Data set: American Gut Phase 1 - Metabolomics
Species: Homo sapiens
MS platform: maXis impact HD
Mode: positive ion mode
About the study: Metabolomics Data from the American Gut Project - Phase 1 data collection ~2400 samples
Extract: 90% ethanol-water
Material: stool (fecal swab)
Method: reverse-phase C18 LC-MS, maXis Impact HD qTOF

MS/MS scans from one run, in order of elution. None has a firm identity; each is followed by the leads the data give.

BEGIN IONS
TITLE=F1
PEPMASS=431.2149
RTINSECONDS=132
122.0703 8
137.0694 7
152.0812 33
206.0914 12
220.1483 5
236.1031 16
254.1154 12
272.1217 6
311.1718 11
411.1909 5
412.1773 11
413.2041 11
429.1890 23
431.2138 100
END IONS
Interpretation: Ion formula probably C18H31N4O8+. A better scan would help confirm this.

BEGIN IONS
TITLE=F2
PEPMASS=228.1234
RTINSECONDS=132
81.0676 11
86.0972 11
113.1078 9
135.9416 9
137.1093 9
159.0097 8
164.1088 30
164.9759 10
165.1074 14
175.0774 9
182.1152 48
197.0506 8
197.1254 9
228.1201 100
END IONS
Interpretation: Unknown.

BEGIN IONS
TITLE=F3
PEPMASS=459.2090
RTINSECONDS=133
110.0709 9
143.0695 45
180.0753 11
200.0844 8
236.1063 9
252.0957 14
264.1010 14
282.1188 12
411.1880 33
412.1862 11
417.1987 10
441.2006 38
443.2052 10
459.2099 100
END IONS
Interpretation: Precursor loses C2H2O to 417.1987. Small ions: 110.0709 C5H8N3+. Possible markers: 110.0709 (histidine immonium).

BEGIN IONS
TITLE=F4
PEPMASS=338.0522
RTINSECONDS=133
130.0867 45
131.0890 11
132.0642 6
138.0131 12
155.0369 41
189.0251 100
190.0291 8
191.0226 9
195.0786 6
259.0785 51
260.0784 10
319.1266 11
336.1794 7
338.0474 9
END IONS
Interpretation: [M+H]+ of C8H15N7O2S3; best candidate, uncertain: famotidine, NC(N)=Nc1nc(CSCCC(N)=NS(N)(=O)=O)cs1. Likely class: Azoles. A better scan would help confirm this.
Peak assignments: m/z 189.0251 C5H9N4S2+ loss of C3H7N3O2S | m/z 259.0785 C8H15N6S2+ loss of HNO2S | m/z 338.0474 C8H16N7O2S3+ precursor
Ranked candidates for C8H15N7O2S3 [M+H]+: famotidine, NC(N)=Nc1nc(CSCCC(N)=NS(N)(=O)=O)cs1, p=0.54 | NOS(=O)N=C(N)CCSCc1csc(N=C(N)N)n1, p=0.03 | something else, p=0.43

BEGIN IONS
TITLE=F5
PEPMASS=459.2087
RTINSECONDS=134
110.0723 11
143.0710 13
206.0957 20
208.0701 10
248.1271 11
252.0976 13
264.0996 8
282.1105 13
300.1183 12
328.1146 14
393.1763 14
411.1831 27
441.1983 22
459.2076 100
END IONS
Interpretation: Precursor loses H2O to 441.1983.

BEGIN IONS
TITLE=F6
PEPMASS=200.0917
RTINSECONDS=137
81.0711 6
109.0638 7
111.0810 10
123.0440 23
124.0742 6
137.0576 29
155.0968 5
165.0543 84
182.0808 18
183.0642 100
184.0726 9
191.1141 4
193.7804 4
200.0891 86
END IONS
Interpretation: Formula candidates: C9H14NO4+, score 0.96. If C9H14NO4+: assigned ions: 183.0642 C9H11O4+, 182.0808 C9H12NO3+, 165.0543 C9H9O3+, 123.0440 C7H7O2+, 111.0810 C7H11O+, 109.0638 C7H9O+. Precursor loses NH3 to 183.0642, H2O to 182.0808, H2O + NH3 to 165.0543.

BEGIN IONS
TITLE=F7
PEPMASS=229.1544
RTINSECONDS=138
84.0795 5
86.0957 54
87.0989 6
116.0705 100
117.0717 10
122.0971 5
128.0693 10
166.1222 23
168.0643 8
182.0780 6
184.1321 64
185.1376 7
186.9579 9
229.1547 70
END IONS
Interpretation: Ion C11H21N2O3+, likely [M+H]+ of C11H20N2O3; structure open. Likely class: Carboxylic acids and derivatives.
Peak assignments: m/z 86.0957 C5H12N+ loss of C6H9NO3 | m/z 116.0705 C5H10NO2+ loss of C6H11NO | m/z 122.0971 C8H12N+ loss of C3H9NO3 | m/z 128.0693 C6H10NO2+ loss of C5H11NO | m/z 166.1222 C10H16NO+ loss of CH5NO2 | m/z 184.1321 C10H18NO2+ loss of CH3NO | m/z 229.1547 C11H21N2O3+ precursor

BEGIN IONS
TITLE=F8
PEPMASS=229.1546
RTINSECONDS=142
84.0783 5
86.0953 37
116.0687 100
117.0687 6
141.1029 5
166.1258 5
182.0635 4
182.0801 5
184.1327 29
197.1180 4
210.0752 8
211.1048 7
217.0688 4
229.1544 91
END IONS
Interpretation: Ion C11H21N2O3+, likely [M+H]+ of C11H20N2O3; structure open.

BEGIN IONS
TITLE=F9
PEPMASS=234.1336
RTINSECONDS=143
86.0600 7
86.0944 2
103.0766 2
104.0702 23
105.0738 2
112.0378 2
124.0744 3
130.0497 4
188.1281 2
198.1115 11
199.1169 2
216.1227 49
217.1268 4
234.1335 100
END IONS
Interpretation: Tentatively Hopantenic acid, CC(C)(CO)C(O)C(=O)NCCCC(=O)O or a related isomer (C10H19NO5, [M+H]+).
Peak assignments: m/z 86.0600 C4H8NO+ loss of C6H12O4 | m/z 104.0702 C4H10NO2+ loss of C6H10O3 | m/z 124.0744 C7H10NO+ loss of C3H10O4 | m/z 130.0497 C5H8NO3+ loss of C5H12O2 | m/z 188.1281 C9H18NO3+ loss of CH2O2 | m/z 198.1115 C10H16NO3+ loss of 2 H2O | m/z 216.1227 C10H18NO4+ loss of H2O | m/z 234.1335 C10H20NO5+ precursor
Ranked candidates for C10H19NO5 [M+H]+: Hopantenic acid, CC(C)(CO)C(O)C(=O)NCCCC(=O)O, p=0.34 | CC(CNC(=O)C(O)C(C)(C)CO)C(=O)O, p=0.29 | CC(CC(=O)O)NC(=O)C(O)C(C)(C)CO, p=0.03 | something else, p=0.34

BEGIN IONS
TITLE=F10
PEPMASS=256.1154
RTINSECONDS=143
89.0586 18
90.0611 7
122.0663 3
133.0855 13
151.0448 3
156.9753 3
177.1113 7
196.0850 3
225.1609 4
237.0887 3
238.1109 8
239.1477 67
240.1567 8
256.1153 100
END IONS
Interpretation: The ion is C10H19NNaO5+. Another ion of the same compound would help confirm this.

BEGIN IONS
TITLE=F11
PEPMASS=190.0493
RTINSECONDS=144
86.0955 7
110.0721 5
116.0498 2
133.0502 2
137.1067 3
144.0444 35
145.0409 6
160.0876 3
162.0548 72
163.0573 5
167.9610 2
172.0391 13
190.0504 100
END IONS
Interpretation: Ion C10H8NO3+, likely [M+H]+ of C10H7NO3; structure open. A better scan would help confirm this.
Peak assignments: m/z 144.0444 C9H6NO+ loss of CH2O2 | m/z 162.0548 C9H8NO2+ loss of CO | m/z 172.0391 C10H6NO2+ loss of H2O | m/z 190.0504 C10H8NO3+ precursor
Ranked candidates for C10H7NO3 [M+H]+: Kynurenic acid, O=C(O)c1cc(=O)c2ccccc2[nH]1, p=0.28 | 8-hydroxy-2-quinolinecarboxylic acid, O=C(O)c1ccc2cccc(O)c2n1, p=0.08 | something else, p=0.64

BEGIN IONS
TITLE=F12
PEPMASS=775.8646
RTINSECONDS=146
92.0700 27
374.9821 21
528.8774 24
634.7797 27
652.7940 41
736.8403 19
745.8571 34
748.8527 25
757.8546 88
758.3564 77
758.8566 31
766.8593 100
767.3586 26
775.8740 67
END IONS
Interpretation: Precursor loses H2O to 757.8546, HCN to 748.8527. Small ions: 92.0700 C3H10NO2+.

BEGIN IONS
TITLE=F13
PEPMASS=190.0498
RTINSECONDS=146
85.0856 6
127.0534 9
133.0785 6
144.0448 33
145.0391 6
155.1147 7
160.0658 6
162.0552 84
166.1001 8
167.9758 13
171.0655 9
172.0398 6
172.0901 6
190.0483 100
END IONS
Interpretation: Ion C10H8NO3+, likely [M+H]+ of C10H7NO3; structure open. A better scan would help confirm this.
Peak assignments: m/z 144.0448 C9H6NO+ loss of CH2O2 | m/z 162.0552 C9H8NO2+ loss of CO | m/z 172.0398 C10H6NO2+ loss of H2O | m/z 190.0483 C10H8NO3+ precursor
Ranked candidates for C10H7NO3 [M+H]+: Kynurenic acid, O=C(O)c1cc(=O)c2ccccc2[nH]1, p=0.28 | 8-hydroxy-2-quinolinecarboxylic acid, O=C(O)c1ccc2cccc(O)c2n1, p=0.08 | something else, p=0.64

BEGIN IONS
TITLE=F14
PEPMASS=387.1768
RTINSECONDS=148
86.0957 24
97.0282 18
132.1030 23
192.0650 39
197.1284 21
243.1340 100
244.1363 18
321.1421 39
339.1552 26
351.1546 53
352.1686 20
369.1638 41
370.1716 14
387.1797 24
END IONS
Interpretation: Ion formula probably C17H27N2O8+.
Peak assignments: m/z 86.0957 C5H12N+ | m/z 97.0282 C5H5O2+ | m/z 192.0650 C10H10NO3+ loss of C7H17NO5 | m/z 197.1284 C10H17N2O2+ loss of C7H10O6 | m/z 243.1340 C11H19N2O4+ loss of C6H8O4 | m/z 339.1552 C16H23N2O6+ loss of CH4O2 | m/z 351.1546 C17H23N2O6+ loss of 2 H2O | m/z 369.1638 C17H25N2O7+ loss of H2O | m/z 370.1716 C17H26N2O7+• | m/z 387.1797 C17H27N2O8+ precursor

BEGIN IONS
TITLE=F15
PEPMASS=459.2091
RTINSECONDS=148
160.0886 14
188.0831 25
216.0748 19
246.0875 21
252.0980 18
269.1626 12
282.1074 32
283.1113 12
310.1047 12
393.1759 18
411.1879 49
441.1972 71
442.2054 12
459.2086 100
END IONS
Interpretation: Precursor loses H2O to 441.1972.

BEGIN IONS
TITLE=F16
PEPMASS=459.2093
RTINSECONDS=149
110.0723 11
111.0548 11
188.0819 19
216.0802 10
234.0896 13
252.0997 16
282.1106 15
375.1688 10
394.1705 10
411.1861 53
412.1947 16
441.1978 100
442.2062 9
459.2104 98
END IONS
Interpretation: Formula candidates: C20H27N8O5+, score 0.08. Precursor loses H2O to 441.1978. Small ions: 111.0548 C5H7N2O+.

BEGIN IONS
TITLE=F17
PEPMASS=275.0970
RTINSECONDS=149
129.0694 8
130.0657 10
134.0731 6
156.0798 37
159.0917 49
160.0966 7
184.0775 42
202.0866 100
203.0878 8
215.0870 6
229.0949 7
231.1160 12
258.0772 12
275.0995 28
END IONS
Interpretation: Small ions: 159.0917 C10H11N2+, 156.0798 C11H10N+. Possible markers: 159.0917 (tryptophan immonium).

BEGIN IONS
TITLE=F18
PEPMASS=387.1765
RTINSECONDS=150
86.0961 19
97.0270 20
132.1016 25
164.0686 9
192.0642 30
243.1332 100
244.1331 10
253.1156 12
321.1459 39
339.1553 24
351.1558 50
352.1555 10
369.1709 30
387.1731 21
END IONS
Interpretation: Ion formula probably C17H27N2O8+.
Peak assignments: m/z 86.0961 C5H12N+ | m/z 132.1016 C6H14NO2+ | m/z 192.0642 C10H10NO3+ loss of C7H17NO5 | m/z 243.1332 C11H19N2O4+ loss of C6H8O4 | m/z 244.1331 C15H18NO2+ loss of C2H9NO6 | m/z 339.1553 C16H23N2O6+ loss of CH4O2 | m/z 387.1731 C17H27N2O8+ precursor

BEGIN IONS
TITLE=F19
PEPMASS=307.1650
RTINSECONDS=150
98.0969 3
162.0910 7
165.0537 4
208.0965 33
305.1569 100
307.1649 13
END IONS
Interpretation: Ion formula probably C16H23N2O4+. Another ion of the same compound would help confirm this. Some main peaks are unassigned, so the spectrum may be mixed.

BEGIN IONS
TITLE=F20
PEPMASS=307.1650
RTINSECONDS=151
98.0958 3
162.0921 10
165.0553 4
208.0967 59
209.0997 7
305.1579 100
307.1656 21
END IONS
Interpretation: Ion formula probably C16H23N2O4+. Another ion of the same compound would help confirm this.

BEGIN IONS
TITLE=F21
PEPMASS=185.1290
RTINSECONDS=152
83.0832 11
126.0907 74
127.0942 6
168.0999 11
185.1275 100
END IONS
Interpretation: Ion C9H17N2O2+, likely [M+H]+ of C9H16N2O2; structure open. A better scan would help confirm this.
Peak assignments: m/z 126.0907 C7H12NO+ loss of C2H5NO | m/z 185.1275 C9H17N2O2+ precursor

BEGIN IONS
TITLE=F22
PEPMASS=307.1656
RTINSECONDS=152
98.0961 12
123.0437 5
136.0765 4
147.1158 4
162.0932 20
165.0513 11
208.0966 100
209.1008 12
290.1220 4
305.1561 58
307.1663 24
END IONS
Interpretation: Small ions: 123.0437 C7H7O2+, 98.0961 C6H12N+.

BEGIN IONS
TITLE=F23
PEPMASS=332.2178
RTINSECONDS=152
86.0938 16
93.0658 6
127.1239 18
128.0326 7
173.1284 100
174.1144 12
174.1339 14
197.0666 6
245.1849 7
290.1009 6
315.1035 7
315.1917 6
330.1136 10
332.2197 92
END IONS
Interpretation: Formula candidates: C15H30N3O5+, score 0.27.

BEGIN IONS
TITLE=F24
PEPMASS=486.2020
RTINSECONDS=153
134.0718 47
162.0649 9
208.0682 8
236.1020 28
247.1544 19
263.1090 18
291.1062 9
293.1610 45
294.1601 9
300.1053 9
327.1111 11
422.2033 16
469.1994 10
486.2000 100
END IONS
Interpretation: Unassigned.

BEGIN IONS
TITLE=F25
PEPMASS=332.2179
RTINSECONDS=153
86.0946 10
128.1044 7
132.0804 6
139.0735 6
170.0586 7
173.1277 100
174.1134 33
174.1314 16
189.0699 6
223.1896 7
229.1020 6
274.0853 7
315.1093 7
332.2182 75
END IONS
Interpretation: Ion formula probably C15H30N3O5+.
Peak assignments: m/z 132.0804 C9H10N+ | m/z 170.0586 C11H8NO+ loss of C4H22N2O4 | m/z 173.1277 C8H17N2O2+ loss of C7H13NO3 | m/z 332.2182 C15H30N3O5+ precursor
Ranked candidates for C15H29N3O5 [M+H]+: Ser-Leu-Leu, CC(C)CC(NC(=O)C(CC(C)C)NC(=O)C(N)CO)C(=O)O, p=0.19 | Thr-Val-Leu, CC(C)CC(NC(=O)C(NC(=O)C(N)C(C)O)C(C)C)C(=O)O, p=0.10 | Ser-Ile-Leu, CCC(C)C(NC(=O)C(N)CO)C(=O)NC(CC(C)C)C(=O)O, p=0.08 | Ser-Ile-Ile, CCC(C)C(NC(=O)C(NC(=O)C(N)CO)C(C)CC)C(=O)O, p=0.08 | something else, p=0.55

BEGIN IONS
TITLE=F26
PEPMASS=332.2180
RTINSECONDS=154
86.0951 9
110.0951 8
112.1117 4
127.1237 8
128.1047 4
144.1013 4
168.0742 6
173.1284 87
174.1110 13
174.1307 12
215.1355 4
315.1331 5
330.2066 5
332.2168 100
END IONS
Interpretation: Ion formula probably C15H30N3O5+.
Peak assignments: m/z 112.1117 C7H14N+ | m/z 144.1013 C7H14NO2+ loss of C8H16N2O3 | m/z 173.1284 C8H17N2O2+ loss of C7H13NO3 | m/z 332.2168 C15H30N3O5+ precursor
Ranked candidates for C15H29N3O5 [M+H]+: Ser-Leu-Leu, CC(C)CC(NC(=O)C(CC(C)C)NC(=O)C(N)CO)C(=O)O, p=0.15 | Ser-Ile-Ile, CCC(C)C(NC(=O)C(NC(=O)C(N)CO)C(C)CC)C(=O)O, p=0.13 | Thr-Val-Leu, CC(C)CC(NC(=O)C(NC(=O)C(N)C(C)O)C(C)C)C(=O)O, p=0.08 | Ser-Leu-Ile, CCC(C)C(NC(=O)C(CC(C)C)NC(=O)C(N)CO)C(=O)O, p=0.06 | Ser-Ile-Leu, CCC(C)C(NC(=O)C(N)CO)C(=O)NC(CC(C)C)C(=O)O, p=0.06 | something else, p=0.52

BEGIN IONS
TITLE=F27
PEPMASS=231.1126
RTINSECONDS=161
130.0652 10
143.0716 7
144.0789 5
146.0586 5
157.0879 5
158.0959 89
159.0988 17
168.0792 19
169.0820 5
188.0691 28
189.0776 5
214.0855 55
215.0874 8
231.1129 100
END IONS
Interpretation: [M+H]+ of C13H14N2O2, probably Tetrahydroharman-3-carboxylic acid, CC1NC(C(=O)O)Cc2c1[nH]c1ccccc21. Likely class: Harmala alkaloids. A better scan would help confirm this.
Peak assignments: m/z 130.0652 C9H8N+ indolylmethyl (quinolinium) | m/z 158.0959 C11H12N+ loss of C2H3NO2 | m/z 188.0691 C11H10NO2+ loss of C2H5N | m/z 214.0855 C13H12NO2+ loss of NH3 | m/z 231.1129 C13H15N2O2+ precursor
Ranked candidates for C13H14N2O2 [M+H]+: Tetrahydroharman-3-carboxylic acid, CC1NC(C(=O)O)Cc2c1[nH]c1ccccc21, p=0.80 | something else, p=0.20

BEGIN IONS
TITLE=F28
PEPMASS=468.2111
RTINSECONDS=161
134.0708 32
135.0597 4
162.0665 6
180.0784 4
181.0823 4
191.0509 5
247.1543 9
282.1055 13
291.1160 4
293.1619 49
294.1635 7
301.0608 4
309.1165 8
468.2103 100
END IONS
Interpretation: Formula candidates: C23H29F3N3O4+, score 0.10. Small ions: 134.0708 C7H8N3+.

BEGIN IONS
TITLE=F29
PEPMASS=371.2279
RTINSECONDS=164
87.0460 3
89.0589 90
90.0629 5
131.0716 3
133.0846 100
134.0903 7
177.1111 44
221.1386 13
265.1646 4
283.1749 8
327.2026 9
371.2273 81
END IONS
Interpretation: The ion is C16H35O9+. A better scan would help confirm this.
Peak assignments: m/z 89.0589 C4H9O2+ | m/z 133.0846 C6H13O3+ | m/z 177.1111 C8H17O4+ loss of C8H18O5 | m/z 221.1386 C10H21O5+ loss of C6H14O4 | m/z 283.1749 C12H27O7+ loss of C4H8O2 | m/z 371.2273 C16H35O9+ precursor
